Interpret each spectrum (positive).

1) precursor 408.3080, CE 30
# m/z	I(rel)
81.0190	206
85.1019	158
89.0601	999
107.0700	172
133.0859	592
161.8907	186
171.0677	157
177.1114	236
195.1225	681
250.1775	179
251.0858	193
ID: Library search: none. Formula: undetermined. Low-mass fragments fit 133.0859 C6H13O3+, 107.0700 C4H11O3+, 89.0601 C4H9O2+. The spectrum may be mixed. It comes off at 8.3 min.

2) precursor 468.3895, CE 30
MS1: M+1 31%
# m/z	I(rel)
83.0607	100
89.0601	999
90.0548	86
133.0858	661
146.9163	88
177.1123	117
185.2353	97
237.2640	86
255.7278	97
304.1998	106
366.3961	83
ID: Tentatively Hexaethylene glycol monododecyl ether, CCCCCCCCCCCCOCCOCCOCCOCCOCCOCCO or a related isomer (C24H50O7, [M+NH4]+). It comes off at 8.3 min.
Ranked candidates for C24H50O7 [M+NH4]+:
27% Hexaethylene glycol monododecyl ether, CCCCCCCCCCCCOCCOCCOCCOCCOCCOCCO
73% other

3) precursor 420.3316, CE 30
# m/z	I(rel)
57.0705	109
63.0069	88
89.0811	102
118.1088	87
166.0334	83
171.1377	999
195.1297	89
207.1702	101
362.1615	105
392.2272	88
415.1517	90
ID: Tentatively Triethylene glycol bis(2-ethylhexanoate), CCCCC(CC)C(=O)OCCOCCOCCOC(=O)C(CC)CCCC or a related isomer (C22H42O6, [M+NH4]+). It comes off at 8.3 min.
Peak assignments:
57.0705 C4H9+
63.0069 CH3O3+
171.1377 C10H19O2+
Ranked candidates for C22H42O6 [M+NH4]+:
16% Triethylene glycol bis(2-ethylhexanoate), CCCCC(CC)C(=O)OCCOCCOCCOC(=O)C(CC)CCCC
4% 2-[2-[2-(2-ethylhexanoyloxy)ethoxy]ethoxy]ethyl octanoate, CCCCCCCC(=O)OCCOCCOCCOC(=O)C(CC)CCCC
80% other

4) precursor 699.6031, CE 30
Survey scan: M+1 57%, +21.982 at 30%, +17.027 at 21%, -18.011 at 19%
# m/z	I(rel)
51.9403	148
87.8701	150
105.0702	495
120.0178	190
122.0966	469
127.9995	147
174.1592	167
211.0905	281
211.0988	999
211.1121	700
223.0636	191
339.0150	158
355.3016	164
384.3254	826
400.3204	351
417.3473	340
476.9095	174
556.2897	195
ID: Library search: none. Formula: undetermined. Low-mass fragments fit 122.0966 C8H12N+, 105.0702 C8H9+. It comes off at 8.3 min.

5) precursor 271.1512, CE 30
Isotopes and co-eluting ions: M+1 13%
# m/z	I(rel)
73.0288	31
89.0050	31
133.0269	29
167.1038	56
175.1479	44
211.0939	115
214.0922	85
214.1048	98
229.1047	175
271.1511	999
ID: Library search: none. Formula: undetermined. Losses from the precursor: C3H6 to 229.1047. Low-mass fragments fit 73.0288 C3H5O2+. It comes off at 8.3 min.

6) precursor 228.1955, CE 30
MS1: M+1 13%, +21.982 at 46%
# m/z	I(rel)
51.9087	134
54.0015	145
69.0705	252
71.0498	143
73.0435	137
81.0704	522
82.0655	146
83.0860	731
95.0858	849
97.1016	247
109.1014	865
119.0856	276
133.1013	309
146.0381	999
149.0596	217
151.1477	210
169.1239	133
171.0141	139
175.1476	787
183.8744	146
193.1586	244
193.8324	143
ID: Composition C13H26NO2+; not identified further. It comes off at 8.3 min.
Peak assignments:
69.0705 C5H9+
71.0498 C4H7O+
81.0704 C6H9+
83.0860 C6H11+
95.0858 C7H11+
97.1016 C7H13+
109.1014 C8H13+
119.0856 C9H11+
133.1013 C10H13+ (loss of C3H13NO2)
151.1477 C11H19+ (loss of C2H7NO2)
175.1476 C13H19+ (loss of 2 H2O + NH3)
193.1586 C13H21O+ (loss of H2O + NH3)

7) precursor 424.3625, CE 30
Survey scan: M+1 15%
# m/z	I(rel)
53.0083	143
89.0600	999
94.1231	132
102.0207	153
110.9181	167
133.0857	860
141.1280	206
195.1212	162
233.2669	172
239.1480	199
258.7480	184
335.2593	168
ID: Tentatively Laureth-5, CCCCCCCCCCCCOCCOCCOCCOCCOCCO or a related isomer (C22H46O6, [M+NH4]+). The call may need more than this one scan. It comes off at 8.3 min.
Peak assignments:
141.1280 C9H17O+
Ranked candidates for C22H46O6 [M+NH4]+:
18% Laureth-5, CCCCCCCCCCCCOCCOCCOCCOCCOCCO
14% CCCCCCCCCCC(C)OCCOCCOCCOCCOCCO
7% CCCCCCCCCC(CC)OCCOCCOCCOCCOCCO
61% other

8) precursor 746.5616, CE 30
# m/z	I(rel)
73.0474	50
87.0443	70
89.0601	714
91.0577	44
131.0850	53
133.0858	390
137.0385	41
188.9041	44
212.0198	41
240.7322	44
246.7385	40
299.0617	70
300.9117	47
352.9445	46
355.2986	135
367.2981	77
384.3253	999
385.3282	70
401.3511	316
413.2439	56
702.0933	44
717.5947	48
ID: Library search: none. Formula: undetermined. Low-mass fragments fit 133.0858 C6H13O3+, 89.0601 C4H9O2+, 87.0443 C4H7O2+. The spectrum may be mixed. It comes off at 8.3 min.

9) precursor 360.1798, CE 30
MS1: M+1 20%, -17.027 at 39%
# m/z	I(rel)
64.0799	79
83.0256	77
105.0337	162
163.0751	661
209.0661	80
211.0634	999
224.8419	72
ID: Tentative composition C20H26NO5+. This scan alone may not settle the call. It comes off at 8.3 min.
Peak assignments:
105.0337 C7H5O+
163.0751 C10H11O2+
211.0634 C13H9NO2+•
Ranked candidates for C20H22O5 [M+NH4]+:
30% Di(propylene glycol) dibenzoate, CC(COCC(C)OC(=O)c1ccccc1)OC(=O)c1ccccc1
70% other

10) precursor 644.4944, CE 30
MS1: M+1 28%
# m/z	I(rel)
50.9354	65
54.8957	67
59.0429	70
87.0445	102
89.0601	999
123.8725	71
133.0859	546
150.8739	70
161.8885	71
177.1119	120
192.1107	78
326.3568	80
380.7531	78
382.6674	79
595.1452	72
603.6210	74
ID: Likely formula C32H66O11 ([M+NH4]+, ion C32H70NO11+). This scan alone may not settle the call. It comes off at 8.3 min.
Peak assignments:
87.0445 C4H7O2+
89.0601 C4H9O2+
133.0859 C6H13O3+
177.1119 C8H17O4+
Ranked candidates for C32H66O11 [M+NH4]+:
30% CCCCCCCCCCCCOCCOCCOCCOCCOCCOCCOCCOCCOCCOCCO
5% CC(C)CC(C)CC(CC(C)C)OCCOCCOCCOCCOCCOCCOCCOCCOCCOCCO
3% CCCCCCCCCCC(C)OCCOCCOCCOCCOCCOCCOCCOCCOCCOCCO (in silico)
62% other

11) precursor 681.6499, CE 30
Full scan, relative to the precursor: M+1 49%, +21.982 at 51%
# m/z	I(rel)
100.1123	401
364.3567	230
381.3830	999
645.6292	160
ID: Composition C42H85N2O4+; not identified further. It comes off at 8.3 min.

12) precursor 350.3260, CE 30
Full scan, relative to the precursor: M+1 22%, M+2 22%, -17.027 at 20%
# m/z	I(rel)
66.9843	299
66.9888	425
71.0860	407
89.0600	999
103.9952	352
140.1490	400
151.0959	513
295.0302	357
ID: Tentatively 2-[2-(2-tridecoxyethoxy)ethoxy]ethanol, CCCCCCCCCCCCCOCCOCCOCCO or a related isomer (C19H40O4, [M+NH4]+). It comes off at 8.3 min.
Peak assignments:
71.0860 C5H11+
151.0959 C6H15O4+
Ranked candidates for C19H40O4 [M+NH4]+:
62% 2-[2-(2-tridecoxyethoxy)ethoxy]ethanol, CCCCCCCCCCCCCOCCOCCOCCO
38% other

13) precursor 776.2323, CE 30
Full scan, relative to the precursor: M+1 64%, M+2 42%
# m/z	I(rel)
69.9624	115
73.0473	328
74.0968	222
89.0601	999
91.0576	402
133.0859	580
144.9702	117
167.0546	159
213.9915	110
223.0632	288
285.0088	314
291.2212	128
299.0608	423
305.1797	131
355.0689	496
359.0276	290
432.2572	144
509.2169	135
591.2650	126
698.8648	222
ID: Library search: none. Formula: undetermined. Low-mass fragments fit 133.0859 C6H13O3+, 89.0601 C4H9O2+, 74.0968 C4H12N+. It comes off at 8.3 min.

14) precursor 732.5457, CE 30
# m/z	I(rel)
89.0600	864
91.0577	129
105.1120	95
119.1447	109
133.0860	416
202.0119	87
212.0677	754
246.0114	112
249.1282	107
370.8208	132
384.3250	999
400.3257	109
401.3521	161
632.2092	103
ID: Tentative composition C36H78NO13+. The spectrum may be mixed. It comes off at 8.3 min.
Peak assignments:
89.0600 C4H9O2+
133.0860 C6H13O3+
212.0677 C10H12O5+•
249.1282 C18H17O+
Ranked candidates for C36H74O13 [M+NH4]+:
38% CCCCCCCCCCCCOCCOCCOCCOCCOCCOCCOCCOCCOCCOCCOCCOCCO
62% other

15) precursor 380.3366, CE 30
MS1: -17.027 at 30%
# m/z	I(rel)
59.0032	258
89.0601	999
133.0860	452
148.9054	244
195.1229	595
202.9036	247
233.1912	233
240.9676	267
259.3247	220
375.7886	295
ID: [M+NH4]+ of C20H42O5; probably 3,6,9,12-Tetraoxatetracosan-1-ol, CCCCCCCCCCCCOCCOCCOCCOCCO or a near isomer. It comes off at 8.3 min.
Peak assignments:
195.1229 C8H19O5+
Ranked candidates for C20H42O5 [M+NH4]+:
71% 3,6,9,12-Tetraoxatetracosan-1-ol, CCCCCCCCCCCCOCCOCCOCCOCCO
29% other

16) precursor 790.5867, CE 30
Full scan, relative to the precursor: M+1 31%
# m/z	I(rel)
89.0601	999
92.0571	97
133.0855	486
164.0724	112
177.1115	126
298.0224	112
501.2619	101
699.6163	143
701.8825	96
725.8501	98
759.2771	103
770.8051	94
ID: Tentative composition C39H84NO14+. The call may need more than this one scan. It comes off at 8.3 min.
Peak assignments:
89.0601 C4H9O2+
133.0855 C6H13O3+
177.1115 C8H17O4+
Ranked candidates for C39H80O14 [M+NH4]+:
14% CCCCCCCCCCCCCOCCOCCOCCOCCOCCOCCOCCOCCOCCOCCOCCOCCOCCO
3% CC(C)CCCCCCCCCCOCCOCCOCCOCCOCCOCCOCCOCCOCCOCCOCCOCCOCCO
83% other

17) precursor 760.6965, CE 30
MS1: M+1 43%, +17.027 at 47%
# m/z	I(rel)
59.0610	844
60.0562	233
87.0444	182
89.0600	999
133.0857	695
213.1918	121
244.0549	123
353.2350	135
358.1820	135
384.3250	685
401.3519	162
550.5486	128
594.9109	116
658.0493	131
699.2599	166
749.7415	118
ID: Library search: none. Formula: undetermined. Low-mass fragments fit 133.0857 C6H13O3+, 89.0600 C4H9O2+, 87.0444 C4H7O2+. It comes off at 8.3 min.

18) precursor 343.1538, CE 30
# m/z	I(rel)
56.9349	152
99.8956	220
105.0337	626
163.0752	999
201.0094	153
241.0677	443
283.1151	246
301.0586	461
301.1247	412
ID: Tentatively Di(propylene glycol) dibenzoate, CC(COCC(C)OC(=O)c1ccccc1)OC(=O)c1ccccc1 or a related isomer (C20H22O5, [M+H]+). The spectrum may be mixed. It comes off at 8.3 min.

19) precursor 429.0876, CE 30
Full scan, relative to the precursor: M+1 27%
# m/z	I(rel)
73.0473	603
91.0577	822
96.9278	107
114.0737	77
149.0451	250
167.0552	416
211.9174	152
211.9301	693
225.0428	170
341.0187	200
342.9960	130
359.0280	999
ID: Reads as siloxane background ion. It comes off at 8.3 min.

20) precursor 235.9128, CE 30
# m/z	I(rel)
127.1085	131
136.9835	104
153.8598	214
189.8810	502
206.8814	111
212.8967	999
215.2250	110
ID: Reads as inorganic or metal-containing ion. It comes off at 8.4 min.

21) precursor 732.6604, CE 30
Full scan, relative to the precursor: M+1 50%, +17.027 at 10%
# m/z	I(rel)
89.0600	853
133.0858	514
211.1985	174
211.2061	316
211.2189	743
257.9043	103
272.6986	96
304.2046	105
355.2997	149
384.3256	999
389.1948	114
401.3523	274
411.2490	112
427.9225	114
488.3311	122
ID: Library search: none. Formula: undetermined. Low-mass fragments fit 133.0858 C6H13O3+, 89.0600 C4H9O2+. It comes off at 8.3 min.

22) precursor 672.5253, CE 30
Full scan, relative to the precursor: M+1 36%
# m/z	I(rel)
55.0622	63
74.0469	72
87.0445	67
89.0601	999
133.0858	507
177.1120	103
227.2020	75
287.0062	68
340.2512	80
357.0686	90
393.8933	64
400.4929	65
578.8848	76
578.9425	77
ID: Tentatively CCCCCCCCCCCCCCOCCOCCOCCOCCOCCOCCOCCOCCOCCOCCO or a related isomer (C34H70O11, [M+NH4]+). It comes off at 8.3 min.
Peak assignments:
87.0445 C4H7O2+
89.0601 C4H9O2+
133.0858 C6H13O3+
177.1120 C8H17O4+
Ranked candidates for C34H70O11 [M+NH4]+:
38% CCCCCCCCCCCCCCOCCOCCOCCOCCOCCOCCOCCOCCOCCOCCO
62% other

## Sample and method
Mass spectrometer: Thermo Q Exactive HF-X Orbitrap
This injection: run type: pooled QC; method: reversed phase C30, polarity switching; chromatography: Reversed phase; Thermo Accucore C30 (150 x 2.1 mm, 2.6 µm); material: Blood (plasma); sample source: Plasma VLDL Fraction; sec fraction: QC Pool
Study: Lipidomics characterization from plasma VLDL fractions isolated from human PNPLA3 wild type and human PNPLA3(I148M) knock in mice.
